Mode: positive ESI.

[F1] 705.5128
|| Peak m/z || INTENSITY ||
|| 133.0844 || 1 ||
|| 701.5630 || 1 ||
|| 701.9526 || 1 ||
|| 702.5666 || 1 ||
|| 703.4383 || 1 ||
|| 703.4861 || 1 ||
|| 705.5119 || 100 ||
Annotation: Ion formula probably C36H74NaO11+. This ion alone may not settle the call. Eluted at 7.7 min.

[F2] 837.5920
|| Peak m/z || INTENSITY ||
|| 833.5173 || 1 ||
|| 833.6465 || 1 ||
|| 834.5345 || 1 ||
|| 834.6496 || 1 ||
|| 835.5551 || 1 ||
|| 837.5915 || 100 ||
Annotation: Ion formula probably C42H86NaO14+. This ion alone may not settle the call. Eluted at 7.6 min.

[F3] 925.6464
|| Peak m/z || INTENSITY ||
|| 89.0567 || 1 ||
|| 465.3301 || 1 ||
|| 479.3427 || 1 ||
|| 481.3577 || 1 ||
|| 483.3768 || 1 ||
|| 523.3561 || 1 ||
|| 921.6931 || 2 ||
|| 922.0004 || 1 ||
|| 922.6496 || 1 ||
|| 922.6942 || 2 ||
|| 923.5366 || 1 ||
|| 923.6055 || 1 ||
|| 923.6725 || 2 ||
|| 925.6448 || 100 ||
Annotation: Ion formula probably C46H94NaO16+. This ion alone may not settle the call. Eluted at 7.6 min.

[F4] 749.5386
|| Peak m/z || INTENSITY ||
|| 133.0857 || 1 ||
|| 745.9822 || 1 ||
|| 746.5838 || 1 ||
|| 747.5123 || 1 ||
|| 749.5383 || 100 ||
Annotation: Ion formula probably C38H78NaO12+. This ion alone may not settle the call. Eluted at 7.6 min.

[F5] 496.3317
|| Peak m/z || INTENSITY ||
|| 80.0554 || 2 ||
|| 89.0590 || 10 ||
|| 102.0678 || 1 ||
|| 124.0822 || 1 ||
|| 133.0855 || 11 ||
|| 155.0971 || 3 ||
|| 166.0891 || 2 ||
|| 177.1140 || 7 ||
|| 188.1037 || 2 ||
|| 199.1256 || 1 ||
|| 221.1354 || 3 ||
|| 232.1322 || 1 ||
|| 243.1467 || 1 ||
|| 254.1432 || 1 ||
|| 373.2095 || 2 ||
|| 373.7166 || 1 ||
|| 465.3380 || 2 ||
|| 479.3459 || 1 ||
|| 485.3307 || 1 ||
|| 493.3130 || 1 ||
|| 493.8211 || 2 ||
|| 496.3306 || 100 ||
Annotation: Low-mass fragments fit 89.0590 C4H9O2+. Often a marker: 89.0590 (polyethylene glycol unit); isomers are possible. Eluted at 7.5 min.

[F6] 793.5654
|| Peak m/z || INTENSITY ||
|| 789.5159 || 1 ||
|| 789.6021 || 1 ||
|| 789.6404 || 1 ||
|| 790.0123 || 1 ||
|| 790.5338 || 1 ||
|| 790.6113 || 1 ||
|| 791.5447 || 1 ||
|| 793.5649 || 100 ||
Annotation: Ion formula probably C40H82NaO13+. This ion alone may not settle the call. Eluted at 7.6 min.

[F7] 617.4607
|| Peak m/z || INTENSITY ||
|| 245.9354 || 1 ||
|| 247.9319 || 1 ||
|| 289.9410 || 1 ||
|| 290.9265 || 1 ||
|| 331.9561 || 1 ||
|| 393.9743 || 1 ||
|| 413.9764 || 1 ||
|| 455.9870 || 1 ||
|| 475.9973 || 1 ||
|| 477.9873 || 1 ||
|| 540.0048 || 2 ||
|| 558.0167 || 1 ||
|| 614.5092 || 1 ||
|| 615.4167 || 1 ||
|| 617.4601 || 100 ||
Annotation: Ion formula probably C32H66NaO9+. This ion alone may not settle the call. Eluted at 7.7 min.

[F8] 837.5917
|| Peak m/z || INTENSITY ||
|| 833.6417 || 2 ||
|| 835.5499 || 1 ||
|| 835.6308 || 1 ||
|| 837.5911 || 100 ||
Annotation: Ion formula probably C42H86NaO14+. This ion alone may not settle the call. Eluted at 7.6 min.

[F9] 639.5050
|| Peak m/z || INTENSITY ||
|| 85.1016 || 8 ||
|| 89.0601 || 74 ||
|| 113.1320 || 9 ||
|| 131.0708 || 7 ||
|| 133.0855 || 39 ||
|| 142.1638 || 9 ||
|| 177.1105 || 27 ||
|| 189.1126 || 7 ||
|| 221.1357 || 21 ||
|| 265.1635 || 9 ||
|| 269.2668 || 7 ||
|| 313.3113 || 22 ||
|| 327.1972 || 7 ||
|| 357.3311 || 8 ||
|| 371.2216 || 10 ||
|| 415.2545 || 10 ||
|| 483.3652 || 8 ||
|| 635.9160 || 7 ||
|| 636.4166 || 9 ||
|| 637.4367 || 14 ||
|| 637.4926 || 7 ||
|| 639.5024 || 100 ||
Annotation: Ion formula probably C34H71O10+. Confidence 0.60. Eluted at 7.7 min.
Chance of each structure for C34H70O10 [M+H]+: 0.19 CCCCCCCCCCCCCCCCOCCOCCOCCOCCOCCOCCOCCOCCOCCO | 0.04 CC(C)(C)OCCCCCCCCCCCCCCOCCOCCOCCOCCOCCOCCOCCOCCO | 0.77 something else
Fragment ions: 85.1016 = C6H13+ | 113.1320 = C8H17+ | 131.0708 = C6H11O3+ | 189.1126 = C9H17O4+ | 265.1635 = C12H25O6+ | 415.2545 = C18H39O10+ | 639.5024 = C34H71O10+ (precursor)

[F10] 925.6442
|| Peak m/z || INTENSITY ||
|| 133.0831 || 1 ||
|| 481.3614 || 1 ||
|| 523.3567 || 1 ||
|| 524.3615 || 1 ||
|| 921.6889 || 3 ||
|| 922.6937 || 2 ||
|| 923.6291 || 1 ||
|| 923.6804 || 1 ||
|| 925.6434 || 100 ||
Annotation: Ion formula probably C46H94NaO16+. This ion alone may not settle the call. Eluted at 7.5 min.

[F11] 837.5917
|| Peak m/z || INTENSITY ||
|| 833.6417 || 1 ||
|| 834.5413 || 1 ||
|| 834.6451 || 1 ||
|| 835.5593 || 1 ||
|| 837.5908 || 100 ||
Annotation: Ion formula probably C42H86NaO14+. This ion alone may not settle the call. Eluted at 7.6 min.

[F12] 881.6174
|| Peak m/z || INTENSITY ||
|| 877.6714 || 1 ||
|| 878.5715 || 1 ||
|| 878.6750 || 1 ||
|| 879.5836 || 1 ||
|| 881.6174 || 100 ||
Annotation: Ion formula probably C44H90NaO15+. This ion alone may not settle the call. Eluted at 7.6 min.

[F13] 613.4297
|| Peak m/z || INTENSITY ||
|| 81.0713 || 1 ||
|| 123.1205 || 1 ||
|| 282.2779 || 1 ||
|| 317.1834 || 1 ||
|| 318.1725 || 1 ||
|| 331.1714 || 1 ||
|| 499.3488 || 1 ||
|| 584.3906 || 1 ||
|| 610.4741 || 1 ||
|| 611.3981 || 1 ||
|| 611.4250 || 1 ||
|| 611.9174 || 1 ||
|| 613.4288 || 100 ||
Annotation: Ion formula probably C32H62NaO9+. This scan alone may not settle the call. Eluted at 7.5 min.

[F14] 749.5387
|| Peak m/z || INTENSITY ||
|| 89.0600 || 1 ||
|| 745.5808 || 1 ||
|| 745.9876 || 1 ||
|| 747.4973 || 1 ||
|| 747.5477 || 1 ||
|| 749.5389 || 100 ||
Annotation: Ion formula probably C38H78NaO12+. This ion alone may not settle the call. Eluted at 7.6 min.

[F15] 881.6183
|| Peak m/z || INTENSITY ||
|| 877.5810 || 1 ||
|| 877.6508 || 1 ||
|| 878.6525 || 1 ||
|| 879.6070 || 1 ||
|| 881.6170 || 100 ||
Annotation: Ion formula probably C44H90NaO15+. This ion alone may not settle the call. Eluted at 7.6 min.

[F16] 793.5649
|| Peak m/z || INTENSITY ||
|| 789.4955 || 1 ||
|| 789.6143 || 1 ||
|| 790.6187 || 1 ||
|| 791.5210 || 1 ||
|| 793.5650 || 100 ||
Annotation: Ion formula probably C40H82NaO13+. This ion alone may not settle the call. Eluted at 7.6 min.

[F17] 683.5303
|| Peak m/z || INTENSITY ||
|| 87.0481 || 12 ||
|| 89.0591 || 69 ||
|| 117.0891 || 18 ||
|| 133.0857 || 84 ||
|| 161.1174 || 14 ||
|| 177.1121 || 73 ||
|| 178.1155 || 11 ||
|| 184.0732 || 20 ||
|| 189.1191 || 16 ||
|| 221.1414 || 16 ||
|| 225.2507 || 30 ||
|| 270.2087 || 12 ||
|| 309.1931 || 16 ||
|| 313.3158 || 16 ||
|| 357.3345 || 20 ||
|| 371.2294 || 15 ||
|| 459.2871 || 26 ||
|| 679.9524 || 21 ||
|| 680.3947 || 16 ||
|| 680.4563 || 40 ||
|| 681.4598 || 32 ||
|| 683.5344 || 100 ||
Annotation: Low-mass fragments fit 161.1174 C8H17O3+, 89.0591 C4H9O2+. Often a marker: 89.0591 (polyethylene glycol unit); isomers are possible. Eluted at 7.7 min.

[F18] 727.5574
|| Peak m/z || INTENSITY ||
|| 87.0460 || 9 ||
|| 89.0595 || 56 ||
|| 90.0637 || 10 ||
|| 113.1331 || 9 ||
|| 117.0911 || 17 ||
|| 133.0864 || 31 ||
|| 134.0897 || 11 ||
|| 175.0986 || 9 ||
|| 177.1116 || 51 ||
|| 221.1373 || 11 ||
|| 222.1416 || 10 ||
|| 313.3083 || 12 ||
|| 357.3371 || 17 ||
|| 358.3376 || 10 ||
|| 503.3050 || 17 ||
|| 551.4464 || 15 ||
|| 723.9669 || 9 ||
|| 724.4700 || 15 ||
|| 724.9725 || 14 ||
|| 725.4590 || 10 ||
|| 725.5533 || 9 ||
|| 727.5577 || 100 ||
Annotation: C38H79O12+; most likely C38H78O12 as [M+H]+. No structure assigned. Class: Organooxygen compounds. Confidence 0.75. Eluted at 7.6 min.
Chance of each structure for C38H78O12 [M+H]+: 0.21 CCCCCCCCCCCCCCCCOCCOCCOCCOCCOCCOCCOCCOCCOCCOCCOCCO | 0.79 something else
Fragment ions: 89.0595 = C4H9O2+ | 113.1331 = C8H17+ | 117.0911 = C6H13O2+ | 221.1373 = C10H21O5+ | 313.3083 = C20H41O2+ | 357.3371 = C22H45O3+ | 503.3050 = C22H47O12+ | 727.5577 = C38H79O12+ (precursor)

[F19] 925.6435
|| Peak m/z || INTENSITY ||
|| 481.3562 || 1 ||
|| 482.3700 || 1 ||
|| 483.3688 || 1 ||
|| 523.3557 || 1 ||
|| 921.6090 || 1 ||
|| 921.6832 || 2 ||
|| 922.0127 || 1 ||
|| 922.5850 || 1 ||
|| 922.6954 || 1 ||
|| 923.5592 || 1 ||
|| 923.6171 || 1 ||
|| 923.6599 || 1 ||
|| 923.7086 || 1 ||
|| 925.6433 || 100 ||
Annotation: Ion formula probably C46H94NaO16+. This ion alone may not settle the call. Eluted at 7.6 min.

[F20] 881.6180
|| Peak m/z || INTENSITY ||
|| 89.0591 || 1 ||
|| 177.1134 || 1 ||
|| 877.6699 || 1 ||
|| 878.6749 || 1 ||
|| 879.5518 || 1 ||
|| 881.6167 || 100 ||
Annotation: Ion formula probably C44H90NaO15+. This ion alone may not settle the call. Eluted at 7.6 min.

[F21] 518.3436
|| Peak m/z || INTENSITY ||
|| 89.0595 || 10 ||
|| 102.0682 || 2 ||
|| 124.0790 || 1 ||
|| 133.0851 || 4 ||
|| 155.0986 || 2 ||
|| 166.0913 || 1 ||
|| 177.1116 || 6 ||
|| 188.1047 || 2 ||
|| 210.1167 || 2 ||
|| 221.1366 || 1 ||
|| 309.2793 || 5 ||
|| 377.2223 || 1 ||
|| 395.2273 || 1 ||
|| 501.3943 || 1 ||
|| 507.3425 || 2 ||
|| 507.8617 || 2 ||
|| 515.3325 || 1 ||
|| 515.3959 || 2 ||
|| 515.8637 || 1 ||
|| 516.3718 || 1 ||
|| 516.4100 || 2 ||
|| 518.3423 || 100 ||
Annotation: Low-mass fragments fit 89.0595 C4H9O2+. Often a marker: 89.0595 (polyethylene glycol unit); isomers are possible. Eluted at 7.5 min.

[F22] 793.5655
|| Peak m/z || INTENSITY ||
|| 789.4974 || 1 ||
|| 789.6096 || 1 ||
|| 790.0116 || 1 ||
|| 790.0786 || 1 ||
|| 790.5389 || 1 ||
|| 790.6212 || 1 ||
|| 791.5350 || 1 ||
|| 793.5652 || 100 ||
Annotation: Ion formula probably C40H82NaO13+. This ion alone may not settle the call. Eluted at 7.6 min.
